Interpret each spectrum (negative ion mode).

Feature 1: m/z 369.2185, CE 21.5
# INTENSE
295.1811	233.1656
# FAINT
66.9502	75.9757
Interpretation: Tentative composition C22H29N2O3-. A better scan would help confirm this. Observed at 24.3 min.
Peaks: 295.1811: C19H23N2O- (C3H6O2 lost); 233.1656: C14H21N2O-

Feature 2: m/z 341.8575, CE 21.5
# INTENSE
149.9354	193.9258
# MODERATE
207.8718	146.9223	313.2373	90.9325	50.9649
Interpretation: Reads as inorganic or metal-containing ion. Observed at 24.3 min.

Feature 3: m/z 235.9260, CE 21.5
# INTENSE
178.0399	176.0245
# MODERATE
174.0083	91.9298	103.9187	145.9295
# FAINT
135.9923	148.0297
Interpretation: Reads as inorganic or metal-containing ion. A better scan would help confirm this. The spectrum may be mixed. Observed at 24.3 min.

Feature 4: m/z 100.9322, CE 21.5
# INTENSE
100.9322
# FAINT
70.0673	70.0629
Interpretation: Reads as inorganic or metal-containing ion. A better scan would help confirm this. Observed at 24.3 min.

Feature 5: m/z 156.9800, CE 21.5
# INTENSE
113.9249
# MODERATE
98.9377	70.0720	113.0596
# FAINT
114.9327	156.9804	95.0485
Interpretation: Reads as inorganic or metal-containing ion. Observed at 24.3 min.

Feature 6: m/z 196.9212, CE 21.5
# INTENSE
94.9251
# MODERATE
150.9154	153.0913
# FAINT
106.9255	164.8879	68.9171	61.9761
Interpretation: Reads as inorganic or metal-containing ion. Observed at 24.3 min.

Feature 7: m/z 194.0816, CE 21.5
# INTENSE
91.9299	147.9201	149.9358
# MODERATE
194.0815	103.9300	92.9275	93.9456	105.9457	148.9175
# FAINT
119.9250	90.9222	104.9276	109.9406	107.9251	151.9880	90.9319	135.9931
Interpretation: Reads as inorganic or metal-containing ion. The spectrum may be mixed. Observed at 24.3 min.

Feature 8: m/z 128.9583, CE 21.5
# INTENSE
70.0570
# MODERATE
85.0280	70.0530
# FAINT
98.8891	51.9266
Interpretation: Reads as inorganic or metal-containing ion. A better scan would help confirm this. The spectrum may be mixed. Observed at 24.3 min.

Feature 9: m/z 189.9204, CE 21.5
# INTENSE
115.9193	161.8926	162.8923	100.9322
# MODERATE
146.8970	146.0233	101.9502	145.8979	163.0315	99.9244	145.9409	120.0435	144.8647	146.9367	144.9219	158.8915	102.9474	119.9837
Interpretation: Reads as inorganic or metal-containing ion. Observed at 24.4 min.

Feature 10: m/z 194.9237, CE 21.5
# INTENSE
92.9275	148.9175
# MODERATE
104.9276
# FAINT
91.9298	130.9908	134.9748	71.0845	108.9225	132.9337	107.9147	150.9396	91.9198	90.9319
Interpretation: Reads as inorganic or metal-containing ion. Observed at 24.3 min.

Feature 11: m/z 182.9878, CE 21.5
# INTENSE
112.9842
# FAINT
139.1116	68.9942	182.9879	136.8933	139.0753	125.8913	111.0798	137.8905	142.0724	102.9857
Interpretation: Reads as inorganic or metal-containing ion. The spectrum may be mixed. Observed at 24.3 min.

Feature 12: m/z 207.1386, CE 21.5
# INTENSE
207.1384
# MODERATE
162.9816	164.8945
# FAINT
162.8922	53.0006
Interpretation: Reads as inorganic or metal-containing ion. The spectrum may be mixed. Observed at 24.3 min.

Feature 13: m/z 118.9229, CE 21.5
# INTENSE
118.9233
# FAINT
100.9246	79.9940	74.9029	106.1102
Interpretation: Reads as inorganic or metal-containing ion. A better scan would help confirm this. The spectrum may be mixed. Observed at 24.3 min.

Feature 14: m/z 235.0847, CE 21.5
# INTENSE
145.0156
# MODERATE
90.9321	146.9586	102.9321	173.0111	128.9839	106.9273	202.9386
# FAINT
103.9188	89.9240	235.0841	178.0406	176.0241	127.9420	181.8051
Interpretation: Reads as inorganic or metal-containing ion. A better scan would help confirm this. Observed at 24.3 min.

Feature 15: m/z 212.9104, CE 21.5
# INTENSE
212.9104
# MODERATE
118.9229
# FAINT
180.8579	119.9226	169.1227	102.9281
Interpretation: Reads as inorganic or metal-containing ion. Observed at 24.3 min.

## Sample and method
Sample origin: Solanum lycopersicum
Acquired on: Thermo Q Exactive Plus Orbitrap
Sample: method: C30 reversed phase, negative mode; treatment: hypoxia (48 h waterlogging); material: roots; strain: Moneymaker; extract: isopropanol/chloroform/methanol lipid extraction; chromatography: Reversed phase; Thermo Accucore C30 (150 x 2.1mm,2.6um)
Project: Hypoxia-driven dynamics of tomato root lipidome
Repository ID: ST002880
